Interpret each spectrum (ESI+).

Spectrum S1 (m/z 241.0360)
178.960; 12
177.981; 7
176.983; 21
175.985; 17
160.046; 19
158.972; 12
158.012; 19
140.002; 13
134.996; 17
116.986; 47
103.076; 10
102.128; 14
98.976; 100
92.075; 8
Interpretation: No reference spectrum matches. No formula scored well. The spectrum may be mixed. RT 524 s. Energy setting: 30.

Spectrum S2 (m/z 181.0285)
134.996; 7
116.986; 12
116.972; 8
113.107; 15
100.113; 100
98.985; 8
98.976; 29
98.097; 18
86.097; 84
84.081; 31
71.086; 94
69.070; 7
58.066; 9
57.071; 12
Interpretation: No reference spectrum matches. No formula scored well. By mass alone: 69.070 C5H9+. The spectrum may be mixed. RT 519 s. Energy setting: 30.

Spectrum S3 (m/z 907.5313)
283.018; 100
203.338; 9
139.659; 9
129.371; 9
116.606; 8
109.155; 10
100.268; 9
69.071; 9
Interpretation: Composition C47H81NaO13P+; not identified further. This ion alone may not settle the call. RT 520 s. Energy setting: 30.

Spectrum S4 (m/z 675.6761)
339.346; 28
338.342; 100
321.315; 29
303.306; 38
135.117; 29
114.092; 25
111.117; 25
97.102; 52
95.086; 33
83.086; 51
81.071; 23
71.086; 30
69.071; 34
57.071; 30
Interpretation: Composition C44H87N2O2+; not identified further. RT 528 s. Energy setting: 30.
Peaks: 57.071 = C4H9+; 69.071 = C5H9+; 71.086 = C5H11+; 81.071 = C6H9+; 83.086 = C6H11+; 95.086 = C7H11+; 97.102 = C7H13+; 111.117 = C8H15+; 114.092 = C6H12NO+; 135.117 = C10H15+; 303.306 = C22H39+

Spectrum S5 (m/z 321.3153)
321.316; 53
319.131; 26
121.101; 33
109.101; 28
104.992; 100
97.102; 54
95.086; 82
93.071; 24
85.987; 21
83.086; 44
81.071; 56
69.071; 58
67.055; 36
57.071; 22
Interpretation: Composition C22H41O+; not identified further. This scan alone may not settle the call. RT 528 s. Energy setting: 30.
Peaks: 57.071 = C4H9+; 67.055 = C5H7+; 69.071 = C5H9+; 81.071 = C6H9+; 83.086 = C6H11+; 93.071 = C7H9+; 95.086 = C7H11+; 97.102 = C7H13+; 109.101 = C8H13+; 121.101 = C9H13+; 321.316 = precursor

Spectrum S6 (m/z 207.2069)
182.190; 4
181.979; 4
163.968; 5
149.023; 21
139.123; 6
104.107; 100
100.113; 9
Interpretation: Possibly a dimer of the ion at 104.107. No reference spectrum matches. No formula scored well. By mass alone: 104.107 C5H14NO+. RT 526 s. Energy setting: 30.

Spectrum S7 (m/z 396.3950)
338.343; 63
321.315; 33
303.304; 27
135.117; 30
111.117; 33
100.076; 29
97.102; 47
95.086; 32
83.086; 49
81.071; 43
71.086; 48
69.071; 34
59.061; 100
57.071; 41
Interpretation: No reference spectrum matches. No formula scored well. By mass alone: 135.117 C10H15+, 111.117 C8H15+, 100.076 C5H10NO+, 97.102 C7H13+, 95.086 C7H11+, 83.086 C6H11+, 81.071 C6H9+, 71.086 C5H11+, 69.071 C5H9+. RT 528 s. Energy setting: 30.

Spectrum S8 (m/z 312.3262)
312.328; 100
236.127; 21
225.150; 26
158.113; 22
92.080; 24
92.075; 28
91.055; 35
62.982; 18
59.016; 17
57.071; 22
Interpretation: Best ion formula, uncertain: C20H42NO+. RT 526 s. Energy setting: 30.

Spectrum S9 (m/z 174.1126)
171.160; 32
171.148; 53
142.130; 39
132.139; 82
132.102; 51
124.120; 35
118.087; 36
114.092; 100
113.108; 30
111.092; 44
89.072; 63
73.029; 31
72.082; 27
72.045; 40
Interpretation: Ion C8H16NO3+, likely [M+H]+ of C8H15NO3; structure open. RT 523 s. Energy setting: 30.

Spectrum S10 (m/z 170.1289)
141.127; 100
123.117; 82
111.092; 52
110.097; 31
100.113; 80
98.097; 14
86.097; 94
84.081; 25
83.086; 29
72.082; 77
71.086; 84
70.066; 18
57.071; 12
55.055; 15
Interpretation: Best ion formula, uncertain: C8H16N3O+. The spectrum may be mixed. RT 521 s. Energy setting: 30.
Peaks: 55.055 = C4H7+; 57.071 = C4H9+; 70.066 = C4H8N+; 71.086 = C5H11+ (C3H5N3O lost); 72.082 = C4H10N+ (C4H6N2O lost); 83.086 = C6H11+ (C2H5N3O lost); 84.081 = C5H10N+ (C3H6N2O lost); 86.097 = C5H12N+ (C3H4N2O lost); 98.097 = C6H12N+ (C2H4N2O lost); 100.113 = C6H14N+ (C2H2N2O lost); 110.097 = C7H12N+ (CH4N2O lost); 111.092 = C6H11N2+ (C2H5NO lost)

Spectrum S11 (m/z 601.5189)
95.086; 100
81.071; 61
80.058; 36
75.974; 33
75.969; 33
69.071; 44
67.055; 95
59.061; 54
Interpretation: Best ion formula, uncertain: C39H69O4+. RT 524 s. Energy setting: 30.
Peaks: 67.055 = C5H7+; 69.071 = C5H9+; 81.071 = C6H9+; 95.086 = C7H11+

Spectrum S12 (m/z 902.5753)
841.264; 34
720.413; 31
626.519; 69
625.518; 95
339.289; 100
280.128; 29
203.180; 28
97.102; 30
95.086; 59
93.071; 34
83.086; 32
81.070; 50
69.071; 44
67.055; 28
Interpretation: Composition C47H85NO13P+; not identified further. RT 520 s. Energy setting: 30.
Peaks: 67.055 = C5H7+; 69.071 = C5H9+; 81.070 = C6H9+; 83.086 = C6H11+; 93.071 = C7H9+; 95.086 = C7H11+; 97.102 = C7H13+; 203.180 = C15H23+; 625.518 = C34H74O7P+; 626.519 = C40H68NO4+; 720.413 = C35H63NO12P+

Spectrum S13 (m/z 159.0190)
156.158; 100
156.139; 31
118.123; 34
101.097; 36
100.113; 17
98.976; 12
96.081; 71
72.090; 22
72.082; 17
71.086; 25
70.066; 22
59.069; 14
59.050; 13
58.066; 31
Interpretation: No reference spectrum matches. No formula scored well. The spectrum may be mixed. RT 524 s. Energy setting: 30.

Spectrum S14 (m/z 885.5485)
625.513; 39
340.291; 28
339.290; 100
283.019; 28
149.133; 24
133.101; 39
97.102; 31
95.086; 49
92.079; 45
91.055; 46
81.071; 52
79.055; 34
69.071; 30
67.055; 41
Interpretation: Ion C47H82O13P+, likely [M+H]+ of C47H81O13P; structure open. RT 522 s. Energy setting: 30.
Peaks: 67.055 = C5H7+; 69.071 = C5H9+; 79.055 = C6H7+; 81.071 = C6H9+; 91.055 = C7H7+; 95.086 = C7H11+; 97.102 = C7H13+; 133.101 = C10H13+; 149.133 = C11H17+; 339.290 = C21H39O3+

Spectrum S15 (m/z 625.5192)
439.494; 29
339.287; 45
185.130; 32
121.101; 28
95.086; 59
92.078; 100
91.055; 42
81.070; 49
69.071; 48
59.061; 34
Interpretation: Composition C41H69O4+; not identified further. This scan alone may not settle the call. RT 520 s. Energy setting: 30.

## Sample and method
Organism: Homo sapiens
Acquired on: Thermo Q Exactive Orbitrap
Study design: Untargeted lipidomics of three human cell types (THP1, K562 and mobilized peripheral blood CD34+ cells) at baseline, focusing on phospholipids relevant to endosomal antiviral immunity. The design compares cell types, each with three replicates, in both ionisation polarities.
Sample: material: cultured cells; strain: mobilized peripheral blood CD34+ cells; group: mPB-CD34+; chromatography: Reversed phase; ACQUITY UPLC HSS T3 (150 x 2.1mm,1.8um)
Study: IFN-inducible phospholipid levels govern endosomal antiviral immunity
